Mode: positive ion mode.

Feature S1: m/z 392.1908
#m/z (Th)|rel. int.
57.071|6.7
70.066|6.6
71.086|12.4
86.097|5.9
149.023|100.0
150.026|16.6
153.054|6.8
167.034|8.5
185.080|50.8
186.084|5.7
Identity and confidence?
Ion formula probably C17H30NO9+. RT 126 s.
Assigned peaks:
  m/z 57.071 C4H9+
  m/z 71.086 C5H11+
  m/z 149.023 C8H5O3+
  m/z 153.054 C8H9O3+
  m/z 167.034 C8H7O4+
  m/z 185.080 C9H13O4+

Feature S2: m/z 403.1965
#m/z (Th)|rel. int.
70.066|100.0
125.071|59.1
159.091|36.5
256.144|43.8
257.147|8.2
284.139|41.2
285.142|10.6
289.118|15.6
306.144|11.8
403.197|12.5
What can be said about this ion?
[M+H]+ of C20H26N4O5; probably CC(O)C(NC(=O)C(Cc1c[nH]c2ccccc12)NC(=O)C1CCCN1)C(=O)O or a near isomer. RT 127 s.
Assigned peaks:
  m/z 70.066 C4H8N+
  m/z 125.071 C6H9N2O+
  m/z 159.091 C10H11N2+
  m/z 256.144 C15H18N3O+
  m/z 284.139 C16H18N3O2+
  m/z 289.118 C15H17N2O4+
  m/z 306.144 C15H20N3O4+ (loss of C5H7NO)
  m/z 403.197 C20H27N4O5+ (precursor)
Candidates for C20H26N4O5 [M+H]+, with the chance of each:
  CC(O)C(NC(=O)C(Cc1c[nH]c2ccccc12)NC(=O)C1CCCN1)C(=O)O (0.74)
  none of these (0.26)

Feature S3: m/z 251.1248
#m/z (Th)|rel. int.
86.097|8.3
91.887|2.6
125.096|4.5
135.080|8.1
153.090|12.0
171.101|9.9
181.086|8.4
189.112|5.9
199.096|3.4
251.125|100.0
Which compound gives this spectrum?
Low-mass fragments fit 125.096 C8H13O+, 86.097 C5H12N+. RT 127 s.

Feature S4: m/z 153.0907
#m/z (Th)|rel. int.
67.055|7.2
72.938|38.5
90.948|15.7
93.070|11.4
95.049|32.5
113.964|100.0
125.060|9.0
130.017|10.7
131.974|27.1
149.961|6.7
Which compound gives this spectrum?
Likely formula C9H12O2 ([M+H]+, ion C9H13O2+). Much of the strong signal is not assigned to this ion. RT 127 s.

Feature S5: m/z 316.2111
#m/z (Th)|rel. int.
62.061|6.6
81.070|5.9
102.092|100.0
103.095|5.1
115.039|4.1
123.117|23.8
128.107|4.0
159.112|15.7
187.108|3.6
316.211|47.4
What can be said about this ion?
Ion formula probably C16H30NO5+. This scan alone may not settle the call. RT 128 s.
Assigned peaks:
  m/z 62.061 C2H8NO+
  m/z 81.070 C6H9+
  m/z 102.092 C5H12NO+
  m/z 115.039 C5H7O3+
  m/z 123.117 C9H15+
  m/z 316.211 C16H30NO5+ (precursor)

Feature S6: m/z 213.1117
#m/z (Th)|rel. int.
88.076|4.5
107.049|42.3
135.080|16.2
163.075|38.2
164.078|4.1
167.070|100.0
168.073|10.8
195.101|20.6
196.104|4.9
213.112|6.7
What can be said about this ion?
Tentatively 4-(3-hydroxypropyl)-2,6-dimethoxyphenol, COc1cc(CCCO)cc(OC)c1O (C11H16O4, [M+H]+). RT 130 s.
Assigned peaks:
  m/z 107.049 C7H7O+
  m/z 135.080 C9H11O+ (loss of C2H6O3)
  m/z 163.075 C10H11O2+ (loss of CH6O2)
  m/z 167.070 C9H11O3+ (loss of C2H6O)
  m/z 195.101 C11H15O3+ (loss of H2O)
  m/z 213.112 C11H17O4+ (precursor)
Candidates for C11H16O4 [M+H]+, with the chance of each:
  4-(3-hydroxypropyl)-2,6-dimethoxyphenol, COc1cc(CCCO)cc(OC)c1O (0.68)
  none of these (0.32)

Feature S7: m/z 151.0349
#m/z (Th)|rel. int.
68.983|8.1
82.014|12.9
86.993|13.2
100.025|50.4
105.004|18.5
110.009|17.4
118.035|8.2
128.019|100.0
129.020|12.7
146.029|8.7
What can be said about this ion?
Likely magnesium adduct ion: MgC5H7N2O2+. RT 131 s.

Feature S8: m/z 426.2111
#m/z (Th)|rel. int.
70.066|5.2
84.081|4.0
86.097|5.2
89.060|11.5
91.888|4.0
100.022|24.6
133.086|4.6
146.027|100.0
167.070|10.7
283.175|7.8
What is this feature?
Ion formula probably C21H32NO8+. This scan alone may not settle the call. Much of the strong signal is not assigned to this ion. RT 132 s.

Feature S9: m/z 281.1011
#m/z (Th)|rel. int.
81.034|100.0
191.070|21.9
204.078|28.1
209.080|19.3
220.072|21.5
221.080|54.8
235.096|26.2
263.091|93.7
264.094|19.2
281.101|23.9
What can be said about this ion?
Likely formula C14H16O6 ([M+H]+, ion C14H17O6+). RT 133 s.
Assigned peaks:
  m/z 81.034 C5H5O+
  m/z 191.070 C11H11O3+ (loss of C3H6O3)
  m/z 204.078 C12H12O3+•
  m/z 209.080 C11H13O4+ (loss of C3H4O2)
  m/z 220.072 C12H12O4+•
  m/z 221.080 C12H13O4+ (loss of C2H4O2)
  m/z 235.096 C13H15O4+ (loss of CH2O2)
  m/z 263.091 C14H15O5+ (loss of H2O)
  m/z 281.101 C14H17O6+ (precursor)

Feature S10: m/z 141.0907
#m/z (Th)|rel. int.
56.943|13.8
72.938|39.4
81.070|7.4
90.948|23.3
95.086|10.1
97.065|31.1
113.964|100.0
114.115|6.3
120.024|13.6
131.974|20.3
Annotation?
Composition C8H13O2+; not identified further. This scan alone may not settle the call. Much of the strong signal is not assigned to this ion. RT 133 s.

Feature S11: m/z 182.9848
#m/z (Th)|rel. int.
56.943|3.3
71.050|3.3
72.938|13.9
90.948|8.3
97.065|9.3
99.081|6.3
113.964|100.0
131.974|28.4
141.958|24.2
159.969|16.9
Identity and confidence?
Likely inorganic or metal-containing ion. RT 135 s.

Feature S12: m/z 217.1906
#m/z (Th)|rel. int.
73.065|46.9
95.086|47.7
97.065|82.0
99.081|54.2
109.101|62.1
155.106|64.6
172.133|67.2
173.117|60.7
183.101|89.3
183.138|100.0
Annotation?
Ion formula probably C11H25N2O2+. Another ion of the same compound would help confirm this. RT 136 s.
Assigned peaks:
  m/z 73.065 C4H9O+
  m/z 95.086 C7H11+
  m/z 97.065 C6H9O+
  m/z 99.081 C6H11O+
  m/z 109.101 C8H13+
  m/z 172.133 C9H18NO2+ (loss of C2H7N)

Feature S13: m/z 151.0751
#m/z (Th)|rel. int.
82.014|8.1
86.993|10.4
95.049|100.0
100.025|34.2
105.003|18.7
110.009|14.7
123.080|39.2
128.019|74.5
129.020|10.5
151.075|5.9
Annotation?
Composition C9H11O2+; not identified further. Much of the strong signal is not assigned to this ion. RT 136 s.

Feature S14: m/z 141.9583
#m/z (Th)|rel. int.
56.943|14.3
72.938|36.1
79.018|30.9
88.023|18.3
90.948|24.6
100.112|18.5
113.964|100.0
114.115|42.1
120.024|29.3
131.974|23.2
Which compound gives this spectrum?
Likely iron adduct ion: FeC3H4NO2+. RT 136 s.

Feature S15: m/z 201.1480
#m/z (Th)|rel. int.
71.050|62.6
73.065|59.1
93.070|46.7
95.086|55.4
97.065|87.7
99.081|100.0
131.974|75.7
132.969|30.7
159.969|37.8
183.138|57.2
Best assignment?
Precursor loses H2O to 183.138. Low-mass fragments fit 99.081 C6H11O+, 97.065 C6H9O+, 95.086 C7H11+. RT 137 s.

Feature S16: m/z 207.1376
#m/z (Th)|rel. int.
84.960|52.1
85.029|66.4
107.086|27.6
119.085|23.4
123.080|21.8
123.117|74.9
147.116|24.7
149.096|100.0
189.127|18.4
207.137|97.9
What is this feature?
Likely formula C13H18O2 ([M+H]+, ion C13H19O2+). RT 138 s.
Assigned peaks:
  m/z 85.029 C4H5O2+
  m/z 107.086 C8H11+
  m/z 119.085 C9H11+ (loss of C4H8O2)
  m/z 123.080 C8H11O+ (loss of C5H8O)
  m/z 123.117 C9H15+ (loss of C4H4O2)
  m/z 147.116 C11H15+ (loss of C2H4O2)
  m/z 149.096 C10H13O+ (loss of C3H6O)
  m/z 189.127 C13H17O+ (loss of H2O)
  m/z 207.137 C13H19O2+ (precursor)

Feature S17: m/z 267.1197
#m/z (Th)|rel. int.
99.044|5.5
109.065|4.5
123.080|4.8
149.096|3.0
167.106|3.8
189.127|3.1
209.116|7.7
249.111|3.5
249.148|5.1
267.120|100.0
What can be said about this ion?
Likely formula C12H20O5 ([M+Na]+, ion C12H20NaO5+). This scan alone may not settle the call. RT 140 s.
Assigned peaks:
  m/z 99.044 C5H7O2+
  m/z 109.065 C7H9O+
  m/z 123.080 C8H11O+
  m/z 149.096 C10H13O+
  m/z 167.106 C10H15O2+
  m/z 209.116 C12H17O3+ (loss of H3NaO2)
  m/z 267.120 C12H20NaO5+ (precursor)

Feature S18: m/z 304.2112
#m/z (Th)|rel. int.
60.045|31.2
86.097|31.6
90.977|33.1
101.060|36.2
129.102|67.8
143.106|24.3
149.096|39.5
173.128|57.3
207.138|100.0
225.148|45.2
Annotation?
Ion formula probably C15H30NO5+. This scan alone may not settle the call. RT 140 s.
Assigned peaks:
  m/z 101.060 C5H9O2+
  m/z 143.106 C8H15O2+
  m/z 149.096 C10H13O+
  m/z 207.138 C13H19O2+ (loss of C2H11NO3)
  m/z 225.148 C13H21O3+ (loss of C2H9NO2)

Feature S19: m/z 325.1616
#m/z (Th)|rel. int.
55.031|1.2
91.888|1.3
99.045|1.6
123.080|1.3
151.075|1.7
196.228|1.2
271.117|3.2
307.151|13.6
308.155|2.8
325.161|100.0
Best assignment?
Ion formula probably C15H26NaO6+. RT 141 s.
Assigned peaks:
  m/z 99.045 C5H7O2+
  m/z 123.080 C8H11O+
  m/z 151.075 C9H11O2+
  m/z 307.151 C15H24NaO5+ (loss of H2O)
  m/z 325.161 C15H26NaO6+ (precursor)

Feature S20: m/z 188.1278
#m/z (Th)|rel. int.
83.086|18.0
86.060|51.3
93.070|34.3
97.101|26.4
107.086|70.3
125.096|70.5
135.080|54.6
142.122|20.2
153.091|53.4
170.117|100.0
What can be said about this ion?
Tentatively 9-amino-9-oxononanoic acid, NC(=O)CCCCCCCC(=O)O (C9H17NO3, [M+H]+). RT 141 s.
Assigned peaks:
  m/z 83.086 C6H11+
  m/z 86.060 C4H8NO+
  m/z 93.070 C7H9+ (loss of C2H9NO3)
  m/z 97.101 C7H13+ (loss of C2H5NO3)
  m/z 107.086 C8H11+ (loss of CH7NO3)
  m/z 125.096 C8H13O+ (loss of CH5NO2)
  m/z 135.080 C9H11O+ (loss of 2 H2O + NH3)
  m/z 142.122 C8H16NO+ (loss of CH2O2)
  m/z 153.091 C9H13O2+ (loss of H2O + NH3)
  m/z 170.117 C9H16NO2+ (loss of H2O)
Candidates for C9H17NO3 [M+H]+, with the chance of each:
  9-amino-9-oxononanoic acid, NC(=O)CCCCCCCC(=O)O (0.50)
  8-amino-7-oxononanoic acid, CC(N)C(=O)CCCCCC(=O)O (0.07)
  8-amino-2-methyl-8-oxooctanoic acid, CC(CCCCCC(N)=O)C(=O)O (0.05)
  none of these (0.38)

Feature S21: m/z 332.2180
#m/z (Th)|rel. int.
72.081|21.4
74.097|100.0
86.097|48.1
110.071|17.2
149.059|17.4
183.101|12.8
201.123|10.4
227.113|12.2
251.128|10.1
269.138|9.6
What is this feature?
Ion formula probably C15H30N3O5+. RT 141 s.
Assigned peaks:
  m/z 72.081 C4H10N+
  m/z 74.097 C4H12N+
  m/z 86.097 C5H12N+
  m/z 110.071 C5H8N3+
  m/z 149.059 C9H9O2+
  m/z 183.101 C10H15O3+
  m/z 201.123 C9H17N2O3+

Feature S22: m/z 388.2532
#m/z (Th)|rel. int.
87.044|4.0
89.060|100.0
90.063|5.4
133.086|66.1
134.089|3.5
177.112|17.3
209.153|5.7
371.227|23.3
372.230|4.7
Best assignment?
[M+NH4]+ of C16H34O9, probably Octaethylene glycol, OCCOCCOCCOCCOCCOCCOCCOCCO. RT 144 s.
Assigned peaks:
  m/z 87.044 C4H7O2+
  m/z 89.060 C4H9O2+ (*CCOCCO)
  m/z 133.086 C6H13O3+ (*CCOCCOCCO)
  m/z 177.112 C8H17O4+ (*CCOCCOCCOCCO)
  m/z 209.153 C13H21O2+
  m/z 371.227 C16H35O9+ (loss of NH3)
Candidates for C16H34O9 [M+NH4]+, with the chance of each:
  Octaethylene glycol, OCCOCCOCCOCCOCCOCCOCCOCCO (0.89)
  none of these (0.11)

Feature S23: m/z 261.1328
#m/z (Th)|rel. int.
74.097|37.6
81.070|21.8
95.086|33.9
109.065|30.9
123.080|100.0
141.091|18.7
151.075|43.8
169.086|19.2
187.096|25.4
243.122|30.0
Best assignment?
Likely formula C12H20O6 ([M+H]+, ion C12H21O6+). RT 145 s.
Assigned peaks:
  m/z 81.070 C6H9+
  m/z 95.086 C7H11+
  m/z 109.065 C7H9O+
  m/z 123.080 C8H11O+
  m/z 141.091 C8H13O2+
  m/z 151.075 C9H11O2+
  m/z 169.086 C9H13O3+ (loss of C3H8O3)
  m/z 187.096 C9H15O4+ (loss of C3H6O2)
  m/z 243.122 C12H19O5+ (loss of H2O)

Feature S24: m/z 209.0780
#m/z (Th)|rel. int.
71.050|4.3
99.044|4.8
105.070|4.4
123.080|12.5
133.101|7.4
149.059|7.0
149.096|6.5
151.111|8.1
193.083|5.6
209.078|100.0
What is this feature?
Low-mass fragments fit 123.080 C8H11O+, 99.044 C5H7O2+. RT 146 s.

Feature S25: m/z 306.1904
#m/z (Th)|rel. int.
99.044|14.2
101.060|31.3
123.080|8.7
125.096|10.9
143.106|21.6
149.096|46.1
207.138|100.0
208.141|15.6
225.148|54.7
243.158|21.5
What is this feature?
Likely formula C14H24O6 ([M+NH4]+, ion C14H28NO6+). RT 146 s.
Assigned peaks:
  m/z 99.044 C5H7O2+
  m/z 101.060 C5H9O2+
  m/z 123.080 C8H11O+
  m/z 125.096 C8H13O+
  m/z 143.106 C8H15O2+
  m/z 149.096 C10H13O+
  m/z 207.138 C13H19O2+ (loss of CH9NO4)
  m/z 225.148 C13H21O3+ (loss of CH7NO3)
  m/z 243.158 C13H23O4+ (loss of CH5NO2)

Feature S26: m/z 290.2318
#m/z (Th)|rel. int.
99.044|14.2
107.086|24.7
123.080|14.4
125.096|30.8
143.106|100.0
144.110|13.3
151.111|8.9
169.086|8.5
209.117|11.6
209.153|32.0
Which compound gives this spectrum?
Likely formula C15H28O4 ([M+NH4]+, ion C15H32NO4+). RT 147 s.
Assigned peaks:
  m/z 99.044 C5H7O2+
  m/z 107.086 C8H11+
  m/z 123.080 C8H11O+
  m/z 125.096 C8H13O+
  m/z 143.106 C8H15O2+
  m/z 151.111 C10H15O+
  m/z 209.153 C13H21O2+ (loss of C2H11NO2)
Candidates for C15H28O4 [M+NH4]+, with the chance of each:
  5-hydroxyepicyclonerodiol oxide, CC1C(C2(C)CCC(C(C)(C)O)O2)C(O)CC1(C)O (0.07)
  Neroplofurol, C=CC(C)(O)CCC(O)C1(C)CCC(C(C)(C)O)O1 (0.03)
  none of these (0.90)

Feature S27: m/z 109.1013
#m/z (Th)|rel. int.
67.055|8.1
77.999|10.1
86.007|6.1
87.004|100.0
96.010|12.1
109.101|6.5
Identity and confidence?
Composition C8H13+; not identified further. This scan alone may not settle the call. Much of the strong signal is not assigned to this ion. RT 148 s.

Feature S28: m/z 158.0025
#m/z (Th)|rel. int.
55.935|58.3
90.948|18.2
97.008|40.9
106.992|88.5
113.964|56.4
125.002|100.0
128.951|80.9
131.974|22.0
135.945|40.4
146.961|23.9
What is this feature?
Likely iron adduct ion: FeC5H10O2+. This scan alone may not settle the call. RT 149 s.

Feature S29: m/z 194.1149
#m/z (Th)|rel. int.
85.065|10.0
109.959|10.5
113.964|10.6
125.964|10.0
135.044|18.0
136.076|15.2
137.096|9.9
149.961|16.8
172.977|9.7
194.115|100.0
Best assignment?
Composition C9H17NNaO2+; not identified further. Another ion of the same compound would help confirm this. RT 149 s.

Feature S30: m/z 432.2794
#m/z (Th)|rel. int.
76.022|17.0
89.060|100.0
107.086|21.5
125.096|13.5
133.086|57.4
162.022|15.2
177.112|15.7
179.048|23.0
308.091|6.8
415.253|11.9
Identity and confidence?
Tentatively Nonaethylene glycol, OCCOCCOCCOCCOCCOCCOCCOCCOCCO (C18H38O10, [M+NH4]+). RT 150 s.
Assigned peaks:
  m/z 89.060 C4H9O2+
  m/z 107.086 C8H11+
  m/z 125.096 C8H13O+
  m/z 133.086 C6H13O3+
  m/z 177.112 C8H17O4+
  m/z 415.253 C18H39O10+ (loss of NH3)
Candidates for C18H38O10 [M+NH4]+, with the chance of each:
  Nonaethylene glycol, OCCOCCOCCOCCOCCOCCOCCOCCOCCO (0.67)
  none of these (0.33)

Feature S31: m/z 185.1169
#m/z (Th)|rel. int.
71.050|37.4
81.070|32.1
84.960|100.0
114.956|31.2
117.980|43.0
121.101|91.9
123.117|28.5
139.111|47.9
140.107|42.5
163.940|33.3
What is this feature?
Ion formula probably C10H17O3+. This scan alone may not settle the call. Much of the strong signal is not assigned to this ion. RT 152 s.

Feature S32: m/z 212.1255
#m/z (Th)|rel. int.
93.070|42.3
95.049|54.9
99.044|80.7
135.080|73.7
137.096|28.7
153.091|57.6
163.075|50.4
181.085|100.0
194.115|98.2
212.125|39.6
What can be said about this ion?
Precursor loses H2O to 194.115. RT 153 s.

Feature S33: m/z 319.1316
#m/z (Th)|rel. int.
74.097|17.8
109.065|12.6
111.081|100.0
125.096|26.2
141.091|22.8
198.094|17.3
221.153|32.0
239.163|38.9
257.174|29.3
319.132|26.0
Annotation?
Low-mass fragments fit 141.091 C8H13O2+, 125.096 C8H13O+, 111.081 C7H11O+, 109.065 C7H9O+. RT 154 s.

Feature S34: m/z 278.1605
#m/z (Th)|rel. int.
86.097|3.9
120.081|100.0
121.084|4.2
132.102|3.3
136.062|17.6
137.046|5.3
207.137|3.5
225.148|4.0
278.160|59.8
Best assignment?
Candidate ion formulas, none certain: C13H20N5O2+ (71% of fragment height). The first would be C13H19N5O2 as [M+H]+. If C13H20N5O2+: fragment formulas: 137.046 C5H5N4O+, 136.062 C5H6N5+, 120.081 C8H10N+. RT 155 s.

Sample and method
Organism or sample type: Homo sapiens
MS platform: Q Exactive
Study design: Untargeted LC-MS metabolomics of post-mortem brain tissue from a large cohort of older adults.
Material: brain tissue
Dataset: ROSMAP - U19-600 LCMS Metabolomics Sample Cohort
Tags: brain
Repository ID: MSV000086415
